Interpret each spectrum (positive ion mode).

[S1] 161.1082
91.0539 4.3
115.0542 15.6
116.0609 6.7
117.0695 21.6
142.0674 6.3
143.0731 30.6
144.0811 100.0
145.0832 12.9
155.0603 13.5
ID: [M+H]+ of C10H12N2, probably Tryptamine, NCCc1c[nH]c2ccccc12. Likely class: Indoles and derivatives. Confidence 0.83. RT = 2.0 min.
Peaks: 144.0811 = C10H10N+; 143.0731 = C10H9N+•; 117.0695 = C9H9+; 115.0542 = C9H7+; 91.0539 = C7H7+
Possible structures for C10H12N2 [M+H]+ (probability): 0.83 Tryptamine, NCCc1c[nH]c2ccccc12; 0.17 other

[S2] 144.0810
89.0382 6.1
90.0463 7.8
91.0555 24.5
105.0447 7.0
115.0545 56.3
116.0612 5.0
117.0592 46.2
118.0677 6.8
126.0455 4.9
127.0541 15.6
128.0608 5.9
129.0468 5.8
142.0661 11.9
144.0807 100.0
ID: Ion formula C10H10N+; adduct and structure open. RT = 2.0 min

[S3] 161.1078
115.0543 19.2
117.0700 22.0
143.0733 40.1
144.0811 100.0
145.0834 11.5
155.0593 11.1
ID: [M+H]+ of C10H12N2, probably Tryptamine, NCCc1c[nH]c2ccccc12. Likely class: Indoles and derivatives. Confidence 0.83. RT = 2.0 min.
Peaks: 144.0811 = C10H10N+; 143.0733 = C10H9N+•; 117.0700 = C9H9+; 115.0543 = C9H7+
Possible structures for C10H12N2 [M+H]+ (probability): 0.83 Tryptamine, NCCc1c[nH]c2ccccc12; 0.17 other

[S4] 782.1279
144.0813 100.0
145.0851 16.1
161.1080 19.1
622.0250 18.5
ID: Low-mass fragments fit 161.1080 C10H13N2+, 144.0813 C10H10N+. RT = 2.0 min

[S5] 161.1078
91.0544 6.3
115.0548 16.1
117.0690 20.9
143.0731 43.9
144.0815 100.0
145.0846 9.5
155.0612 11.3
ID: [M+H]+ of C10H12N2, probably Tryptamine, NCCc1c[nH]c2ccccc12. Likely class: Indoles and derivatives. Confidence 0.83. RT = 2.2 min.
Peaks: 144.0815 = C10H10N+; 143.0731 = C10H9N+•; 115.0548 = C9H7+; 91.0544 = C7H7+
Possible structures for C10H12N2 [M+H]+ (probability): 0.83 Tryptamine, NCCc1c[nH]c2ccccc12; 0.17 other

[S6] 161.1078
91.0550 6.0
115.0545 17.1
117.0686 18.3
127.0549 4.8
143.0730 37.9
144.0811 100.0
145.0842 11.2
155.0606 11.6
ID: [M+H]+ of C10H12N2, probably Tryptamine, NCCc1c[nH]c2ccccc12. Likely class: Indoles and derivatives. Confidence 0.83. RT = 2.2 min.
Peaks: 144.0811 = C10H10N+; 143.0730 = C10H9N+•; 115.0545 = C9H7+; 91.0550 = C7H7+
Possible structures for C10H12N2 [M+H]+ (probability): 0.83 Tryptamine, NCCc1c[nH]c2ccccc12; 0.17 other

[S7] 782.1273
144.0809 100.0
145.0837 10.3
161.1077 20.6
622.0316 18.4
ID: Low-mass fragments fit 161.1077 C10H13N2+, 144.0809 C10H10N+. RT = 2.3 min

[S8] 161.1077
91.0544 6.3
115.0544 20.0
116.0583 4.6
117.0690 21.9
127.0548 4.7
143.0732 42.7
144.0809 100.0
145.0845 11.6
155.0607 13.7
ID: [M+H]+ of C10H12N2, probably Tryptamine, NCCc1c[nH]c2ccccc12. Likely class: Indoles and derivatives. Confidence 0.83. RT = 2.3 min.
Peaks: 144.0809 = C10H10N+; 143.0732 = C10H9N+•; 115.0544 = C9H7+; 91.0544 = C7H7+
Possible structures for C10H12N2 [M+H]+ (probability): 0.83 Tryptamine, NCCc1c[nH]c2ccccc12; 0.17 other

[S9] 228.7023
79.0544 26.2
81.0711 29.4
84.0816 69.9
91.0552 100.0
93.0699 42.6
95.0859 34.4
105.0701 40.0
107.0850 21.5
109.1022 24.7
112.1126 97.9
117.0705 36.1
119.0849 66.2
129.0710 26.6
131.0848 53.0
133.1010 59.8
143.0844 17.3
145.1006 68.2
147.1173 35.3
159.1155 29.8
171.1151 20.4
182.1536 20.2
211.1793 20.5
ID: Unknown. RT = 5.7 min

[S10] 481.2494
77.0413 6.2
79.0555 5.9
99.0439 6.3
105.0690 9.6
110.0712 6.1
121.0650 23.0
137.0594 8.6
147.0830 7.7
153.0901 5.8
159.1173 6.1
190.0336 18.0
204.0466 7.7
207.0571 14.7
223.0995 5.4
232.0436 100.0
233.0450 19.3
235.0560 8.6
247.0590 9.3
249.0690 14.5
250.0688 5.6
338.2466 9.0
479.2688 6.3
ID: Low-mass fragments fit 159.1173 C12H15+, 121.0650 C8H9O+, 110.0712 C5H8N3+. RT = 5.9 min

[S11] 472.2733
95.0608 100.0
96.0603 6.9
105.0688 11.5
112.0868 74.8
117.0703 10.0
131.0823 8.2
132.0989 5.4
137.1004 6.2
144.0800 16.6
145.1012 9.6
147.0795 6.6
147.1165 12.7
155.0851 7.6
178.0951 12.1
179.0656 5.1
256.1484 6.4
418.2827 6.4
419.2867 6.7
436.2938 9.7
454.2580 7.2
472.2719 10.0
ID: Low-mass fragments fit 155.0851 C12H11+, 147.1165 C11H15+, 145.1012 C11H13+, 117.0703 C9H9+, 112.0868 C5H10N3+, 95.0608 C5H7N2+. RT = 6.1 min

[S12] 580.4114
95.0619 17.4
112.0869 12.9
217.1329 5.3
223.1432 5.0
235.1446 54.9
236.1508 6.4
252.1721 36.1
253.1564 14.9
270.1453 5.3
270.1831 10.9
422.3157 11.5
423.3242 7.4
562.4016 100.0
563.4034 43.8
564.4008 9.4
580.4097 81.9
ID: Neutral losses: H2O to 562.4016. Low-mass fragments fit 112.0869 C5H10N3+. RT = 6.4 min

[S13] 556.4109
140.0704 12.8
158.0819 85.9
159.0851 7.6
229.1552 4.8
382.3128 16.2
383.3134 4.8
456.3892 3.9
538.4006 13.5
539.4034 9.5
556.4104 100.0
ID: Neutral losses: H2O to 538.4006. Low-mass fragments fit 158.0819 C7H12NO3+. RT = 6.4 min

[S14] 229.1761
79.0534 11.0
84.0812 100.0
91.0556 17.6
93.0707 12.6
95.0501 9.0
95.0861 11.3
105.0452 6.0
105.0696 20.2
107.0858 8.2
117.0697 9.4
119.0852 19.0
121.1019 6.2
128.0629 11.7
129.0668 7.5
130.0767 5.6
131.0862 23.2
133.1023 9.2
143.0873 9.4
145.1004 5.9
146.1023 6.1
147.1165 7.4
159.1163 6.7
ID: No confident match or formula. RT = 6.6 min

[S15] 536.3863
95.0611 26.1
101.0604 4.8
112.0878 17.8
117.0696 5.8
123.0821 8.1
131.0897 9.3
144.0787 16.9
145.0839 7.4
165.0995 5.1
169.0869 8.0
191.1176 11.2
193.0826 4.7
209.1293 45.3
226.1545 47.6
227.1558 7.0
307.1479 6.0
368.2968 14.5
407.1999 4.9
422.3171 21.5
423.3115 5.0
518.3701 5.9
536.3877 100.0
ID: Low-mass fragments fit 169.0869 C9H13O3+, 117.0696 C9H9+, 101.0604 C5H9O2+, 95.0611 C5H7N2+. RT = 6.7 min

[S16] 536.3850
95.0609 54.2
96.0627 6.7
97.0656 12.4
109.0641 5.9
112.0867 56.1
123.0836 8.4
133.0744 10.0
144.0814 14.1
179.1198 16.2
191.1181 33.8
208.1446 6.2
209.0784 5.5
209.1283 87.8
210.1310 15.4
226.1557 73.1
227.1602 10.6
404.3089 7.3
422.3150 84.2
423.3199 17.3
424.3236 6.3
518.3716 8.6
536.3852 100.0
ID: Low-mass fragments fit 144.0814 C10H10N+, 112.0867 C5H10N3+, 97.0656 C6H9O+, 95.0609 C5H7N2+. RT = 6.8 min

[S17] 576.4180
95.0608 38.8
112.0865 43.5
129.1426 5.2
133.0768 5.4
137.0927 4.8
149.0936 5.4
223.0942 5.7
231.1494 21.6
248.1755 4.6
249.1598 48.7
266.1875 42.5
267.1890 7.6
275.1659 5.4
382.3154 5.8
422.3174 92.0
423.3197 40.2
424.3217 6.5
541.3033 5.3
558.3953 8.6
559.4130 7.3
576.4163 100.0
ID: Low-mass fragments fit 133.0768 C8H9N2+, 112.0865 C5H10N3+, 95.0608 C5H7N2+. RT = 7.1 min

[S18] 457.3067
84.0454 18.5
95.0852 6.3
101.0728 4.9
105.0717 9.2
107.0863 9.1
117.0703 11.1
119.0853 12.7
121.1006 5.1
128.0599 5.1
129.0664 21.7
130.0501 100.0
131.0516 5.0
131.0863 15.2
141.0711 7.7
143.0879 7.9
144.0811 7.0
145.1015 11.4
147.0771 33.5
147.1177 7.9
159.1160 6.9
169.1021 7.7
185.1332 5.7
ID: Ion C27H41N2O4+, likely [M+H]+ of C27H40N2O4; structure open. Likely class: Carboxylic acids and derivatives. Confidence 0.90. RT = 7.3 min.
Peaks: 185.1332 = C14H17+; 169.1021 = C13H13+; 147.1177 = C11H15+; 147.0771 = C5H11N2O3+; 145.1015 = C11H13+; 144.0811 = C10H10N+; 131.0863 = C10H11+; 130.0501 = C5H8NO3+; 129.0664 = C5H9N2O2+; 121.1006 = C9H13+; 119.0853 = C9H11+; 117.0703 = C9H9+; 107.0863 = C8H11+; 95.0852 = C7H11+; 84.0454 = C4H6NO+

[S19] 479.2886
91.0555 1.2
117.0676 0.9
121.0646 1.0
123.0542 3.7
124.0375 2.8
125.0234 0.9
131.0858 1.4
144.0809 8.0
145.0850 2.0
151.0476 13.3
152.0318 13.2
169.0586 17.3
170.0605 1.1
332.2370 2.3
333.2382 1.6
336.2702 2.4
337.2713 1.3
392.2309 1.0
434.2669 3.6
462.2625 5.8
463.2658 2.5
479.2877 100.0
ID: Ion C27H40N2NaO4+, likely [M+Na]+ of C27H40N2O4; structure open. Likely class: Carboxylic acids and derivatives. Confidence 0.71. RT = 7.3 min.
Peaks: 479.2877 = C27H40N2NaO4+ precursor; 462.2625 = C27H37NNaO4+; 434.2669 = C26H37NNaO3+; 336.2702 = C24H34N+; 332.2370 = C24H30N+; 169.0586 = C5H10N2NaO3+; 152.0318 = C5H7NNaO3+; 151.0476 = C5H8N2NaO2+; 144.0809 = C10H10N+; 131.0858 = C10H11+; 125.0234 = C6H5O3+; 124.0375 = C4H7NNaO2+; 121.0646 = C8H9O+

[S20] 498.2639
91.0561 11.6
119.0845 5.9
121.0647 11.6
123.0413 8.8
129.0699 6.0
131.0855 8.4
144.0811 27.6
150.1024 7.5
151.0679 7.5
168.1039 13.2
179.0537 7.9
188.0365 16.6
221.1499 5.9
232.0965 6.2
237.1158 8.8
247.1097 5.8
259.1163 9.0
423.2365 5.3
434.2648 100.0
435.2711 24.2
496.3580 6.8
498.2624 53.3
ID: Low-mass fragments fit 150.1024 C8H12N3+, 144.0811 C10H10N+, 131.0855 C10H11+, 129.0699 C10H9+. RT = 7.4 min

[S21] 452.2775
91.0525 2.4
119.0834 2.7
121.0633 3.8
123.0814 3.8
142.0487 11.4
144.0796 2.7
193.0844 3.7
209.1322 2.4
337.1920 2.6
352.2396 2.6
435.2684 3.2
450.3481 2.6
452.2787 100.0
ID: Ion C26H39NNaO4+, likely [M+Na]+ of C26H39NO4; structure open. Likely class: Carboxylic acids and derivatives. This ion alone may not settle the call. Confidence 0.84. RT = 7.5 min.
Peaks: 452.2787 = C26H39NNaO4+ precursor; 352.2396 = C24H32O2+•; 209.1322 = C16H17+; 193.0844 = C9H14NaO3+; 123.0814 = C8H11O+; 121.0633 = C6H10NaO+

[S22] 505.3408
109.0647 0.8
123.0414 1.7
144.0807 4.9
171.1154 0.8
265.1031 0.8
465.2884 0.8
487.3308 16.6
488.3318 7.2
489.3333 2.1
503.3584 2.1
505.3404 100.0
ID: Ion formula probably C30H46N2NaO3+. Confidence 0.73. RT = 7.7 min.
Peaks: 505.3404 = C30H46N2NaO3+ precursor; 487.3308 = C30H44N2NaO2+; 144.0807 = C10H10N+; 109.0647 = C7H9O+

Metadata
MS platform: maXis
Study design: Crude synthetic mixtures of N-acyl amides, made with fatty acids of different chain lengths and unsaturation, were analysed by LC-MS/MS. The spectra serve as reference standards for reverse metabolomics searches of public datasets. There is no biological comparison.
Sample metadata: run type: standard; method: LC-MS/MS positive mode, maXis Q-ToF; material: synthetic N-acyl amide mixture from C22:6 fatty acid
Dataset: Synthetic mixtures of acyl amides
